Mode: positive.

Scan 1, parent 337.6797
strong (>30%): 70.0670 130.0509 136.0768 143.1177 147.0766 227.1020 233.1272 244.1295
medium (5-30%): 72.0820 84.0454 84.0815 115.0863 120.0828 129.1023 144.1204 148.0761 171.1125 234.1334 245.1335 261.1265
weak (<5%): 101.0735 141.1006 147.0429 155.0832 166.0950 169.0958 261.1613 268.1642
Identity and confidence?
Small ions: 136.0768 C8H10NO+, 130.0509 C5H8NO3+, 115.0863 C5H11N2O+, 84.0815 C5H10N+, 84.0454 C4H6NO+, 72.0820 C4H10N+. No formula scored well. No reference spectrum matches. RT = 193 s

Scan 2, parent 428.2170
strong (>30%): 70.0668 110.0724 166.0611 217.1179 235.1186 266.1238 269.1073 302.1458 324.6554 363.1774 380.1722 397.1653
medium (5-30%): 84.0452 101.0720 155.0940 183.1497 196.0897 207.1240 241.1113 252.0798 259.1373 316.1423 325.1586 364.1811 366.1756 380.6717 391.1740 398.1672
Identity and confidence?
Small ions: 101.0720 C4H9N2O+, 84.0452 C4H6NO+. No formula scored well. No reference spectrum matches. RT = 188 s

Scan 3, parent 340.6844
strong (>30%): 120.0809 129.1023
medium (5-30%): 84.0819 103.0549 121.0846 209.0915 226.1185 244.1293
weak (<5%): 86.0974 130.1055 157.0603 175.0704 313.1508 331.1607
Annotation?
Small ions: 120.0809 C8H10N+, 103.0549 C8H7+, 84.0819 C5H10N+. No formula scored well. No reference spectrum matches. RT = 189 s

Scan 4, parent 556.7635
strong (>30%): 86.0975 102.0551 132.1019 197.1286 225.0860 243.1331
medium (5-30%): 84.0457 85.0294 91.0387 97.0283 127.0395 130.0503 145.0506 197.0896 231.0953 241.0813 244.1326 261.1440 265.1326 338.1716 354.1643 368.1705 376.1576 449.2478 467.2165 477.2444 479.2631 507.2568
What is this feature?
Small ions: 130.0503 C5H8NO3+, 102.0551 C4H8NO2+, 91.0387 C3H7O3+, 86.0975 C5H12N+, 85.0294 C4H5O2+, 84.0457 C4H6NO+. No formula scored well. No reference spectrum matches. RT = 201 s

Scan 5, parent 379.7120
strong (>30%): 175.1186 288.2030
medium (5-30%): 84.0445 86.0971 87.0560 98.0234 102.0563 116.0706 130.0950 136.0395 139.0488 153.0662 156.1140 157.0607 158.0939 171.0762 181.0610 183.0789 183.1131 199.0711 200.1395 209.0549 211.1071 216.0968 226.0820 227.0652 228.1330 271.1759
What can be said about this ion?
Small ions: 157.0607 C6H9N2O3+, 116.0706 C5H10NO2+, 102.0563 C4H8NO2+, 98.0234 C4H4NO2+, 87.0560 C3H7N2O+, 86.0971 C5H12N+, 84.0445 C4H6NO+. No formula scored well. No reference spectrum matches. RT = 183 s

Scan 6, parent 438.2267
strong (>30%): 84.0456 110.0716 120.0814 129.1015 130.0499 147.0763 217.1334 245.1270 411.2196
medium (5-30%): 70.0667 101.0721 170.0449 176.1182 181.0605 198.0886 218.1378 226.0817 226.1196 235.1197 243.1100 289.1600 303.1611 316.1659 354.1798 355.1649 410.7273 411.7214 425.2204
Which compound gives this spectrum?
Small ions: 147.0763 C5H11N2O3+, 130.0499 C5H8NO3+, 120.0814 C8H10N+, 101.0721 C4H9N2O+, 84.0456 C4H6NO+. No formula scored well. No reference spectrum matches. RT = 191 s

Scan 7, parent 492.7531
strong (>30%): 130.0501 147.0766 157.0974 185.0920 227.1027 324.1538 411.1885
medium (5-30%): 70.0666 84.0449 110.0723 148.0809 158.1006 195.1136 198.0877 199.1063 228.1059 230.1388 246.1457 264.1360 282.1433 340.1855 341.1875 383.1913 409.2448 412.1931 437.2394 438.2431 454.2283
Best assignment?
Small ions: 147.0766 C5H11N2O3+, 130.0501 C5H8NO3+, 84.0449 C4H6NO+. No formula scored well. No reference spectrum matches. RT = 199 s

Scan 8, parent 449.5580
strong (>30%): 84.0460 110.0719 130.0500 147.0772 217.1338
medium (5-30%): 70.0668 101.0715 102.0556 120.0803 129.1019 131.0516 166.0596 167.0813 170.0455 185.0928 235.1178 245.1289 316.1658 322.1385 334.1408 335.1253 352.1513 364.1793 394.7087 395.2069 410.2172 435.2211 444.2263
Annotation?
Small ions: 130.0500 C5H8NO3+, 102.0556 C4H8NO2+, 101.0715 C4H9N2O+. No formula scored well. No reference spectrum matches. RT = 192 s

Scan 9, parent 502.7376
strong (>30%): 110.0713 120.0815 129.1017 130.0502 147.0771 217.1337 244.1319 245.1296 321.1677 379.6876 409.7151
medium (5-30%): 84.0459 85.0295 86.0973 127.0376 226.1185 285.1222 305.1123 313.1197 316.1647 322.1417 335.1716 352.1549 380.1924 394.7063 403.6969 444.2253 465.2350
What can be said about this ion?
Small ions: 130.0502 C5H8NO3+, 120.0815 C8H10N+, 86.0973 C5H12N+, 85.0295 C4H5O2+. No formula scored well. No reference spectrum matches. RT = 188 s

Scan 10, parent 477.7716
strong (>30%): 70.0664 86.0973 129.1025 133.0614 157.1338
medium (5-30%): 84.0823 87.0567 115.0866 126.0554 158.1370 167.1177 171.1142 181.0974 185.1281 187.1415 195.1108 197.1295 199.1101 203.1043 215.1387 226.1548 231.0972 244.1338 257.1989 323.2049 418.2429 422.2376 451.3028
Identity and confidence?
Small ions: 115.0866 C5H11N2O+, 87.0567 C3H7N2O+, 86.0973 C5H12N+, 70.0664 C4H8N+. No formula scored well. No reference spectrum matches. RT = 199 s

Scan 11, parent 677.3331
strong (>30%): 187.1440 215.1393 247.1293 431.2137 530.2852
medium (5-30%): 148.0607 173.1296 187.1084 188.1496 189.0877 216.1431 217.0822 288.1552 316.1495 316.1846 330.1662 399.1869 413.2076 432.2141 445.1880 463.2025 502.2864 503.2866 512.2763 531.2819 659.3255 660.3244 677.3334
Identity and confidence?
Mass differences fit H2O to 659.3255. Formula candidates: C40H45N4O6+ (94% of fragment height). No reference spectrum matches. RT = 185 s

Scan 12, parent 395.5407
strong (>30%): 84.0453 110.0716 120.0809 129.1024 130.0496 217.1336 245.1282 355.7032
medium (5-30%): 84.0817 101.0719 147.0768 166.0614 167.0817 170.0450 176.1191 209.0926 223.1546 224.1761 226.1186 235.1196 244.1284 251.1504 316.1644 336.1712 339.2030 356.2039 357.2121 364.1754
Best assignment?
Small ions: 120.0809 C8H10N+, 101.0719 C4H9N2O+, 84.0817 C5H10N+, 84.0453 C4H6NO+. No formula scored well. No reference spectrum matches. RT = 189 s

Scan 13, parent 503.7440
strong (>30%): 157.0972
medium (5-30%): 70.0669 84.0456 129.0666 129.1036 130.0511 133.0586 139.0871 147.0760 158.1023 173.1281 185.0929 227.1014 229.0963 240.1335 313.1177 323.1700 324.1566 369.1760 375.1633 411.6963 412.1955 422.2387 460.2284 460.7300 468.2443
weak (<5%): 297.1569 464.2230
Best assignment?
Small ions: 147.0760 C5H11N2O3+, 130.0511 C5H8NO3+, 129.1036 C6H13N2O+, 84.0456 C4H6NO+. No formula scored well. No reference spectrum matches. RT = 201 s

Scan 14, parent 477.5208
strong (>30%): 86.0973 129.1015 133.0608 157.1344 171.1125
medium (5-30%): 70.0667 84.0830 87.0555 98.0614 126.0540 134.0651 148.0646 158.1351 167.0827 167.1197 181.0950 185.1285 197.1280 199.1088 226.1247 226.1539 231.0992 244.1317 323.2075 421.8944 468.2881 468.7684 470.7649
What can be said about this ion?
Small ions: 98.0614 C5H8NO+, 87.0555 C3H7N2O+, 86.0973 C5H12N+. No formula scored well. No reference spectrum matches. RT = 197 s

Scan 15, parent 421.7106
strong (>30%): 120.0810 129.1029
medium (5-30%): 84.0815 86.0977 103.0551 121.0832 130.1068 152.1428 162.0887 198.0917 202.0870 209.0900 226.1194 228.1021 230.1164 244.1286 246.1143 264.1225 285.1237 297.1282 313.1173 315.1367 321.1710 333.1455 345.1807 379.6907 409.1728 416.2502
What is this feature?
Small ions: 120.0810 C8H10N+, 103.0551 C8H7+, 86.0977 C5H12N+, 84.0815 C5H10N+. No formula scored well. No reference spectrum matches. RT = 188 s

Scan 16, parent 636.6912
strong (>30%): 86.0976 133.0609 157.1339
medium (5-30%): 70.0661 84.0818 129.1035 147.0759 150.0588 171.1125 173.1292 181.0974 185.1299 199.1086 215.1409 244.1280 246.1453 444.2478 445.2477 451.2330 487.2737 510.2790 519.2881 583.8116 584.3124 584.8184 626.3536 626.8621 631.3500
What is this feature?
Small ions: 147.0759 C5H11N2O3+, 129.1035 C6H13N2O+, 86.0976 C5H12N+, 84.0818 C5H10N+, 70.0661 C4H8N+. No formula scored well. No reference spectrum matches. RT = 199 s

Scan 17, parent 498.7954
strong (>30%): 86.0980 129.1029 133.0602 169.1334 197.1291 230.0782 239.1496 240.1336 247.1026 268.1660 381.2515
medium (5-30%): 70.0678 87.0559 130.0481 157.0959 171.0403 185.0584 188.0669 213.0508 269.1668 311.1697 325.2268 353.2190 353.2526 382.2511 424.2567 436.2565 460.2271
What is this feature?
Small ions: 87.0559 C3H7N2O+. No formula scored well. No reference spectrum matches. RT = 201 s

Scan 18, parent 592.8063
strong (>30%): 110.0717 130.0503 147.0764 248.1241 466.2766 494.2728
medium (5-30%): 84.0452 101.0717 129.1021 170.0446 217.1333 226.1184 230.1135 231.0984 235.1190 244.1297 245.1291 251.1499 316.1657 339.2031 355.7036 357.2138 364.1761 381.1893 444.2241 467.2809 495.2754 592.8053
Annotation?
Small ions: 147.0764 C5H11N2O3+, 130.0503 C5H8NO3+, 101.0717 C4H9N2O+, 84.0452 C4H6NO+. No formula scored well. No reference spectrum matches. RT = 191 s

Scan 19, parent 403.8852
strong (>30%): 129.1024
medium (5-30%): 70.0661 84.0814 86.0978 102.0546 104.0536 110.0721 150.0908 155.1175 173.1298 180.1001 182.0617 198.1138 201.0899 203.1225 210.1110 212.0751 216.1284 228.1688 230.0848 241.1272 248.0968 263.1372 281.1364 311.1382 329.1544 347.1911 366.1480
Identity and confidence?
Small ions: 102.0546 C4H8NO2+, 86.0978 C5H12N+, 84.0814 C5H10N+, 70.0661 C4H8N+. No formula scored well. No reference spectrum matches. RT = 180 s

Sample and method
Source given for the study: food fermentation metagenome
Instrument: maXis
Extract: ethanol
Method: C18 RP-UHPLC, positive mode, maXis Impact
Dataset: GFOP - Food - Plate6 chocolate tea egg
Repository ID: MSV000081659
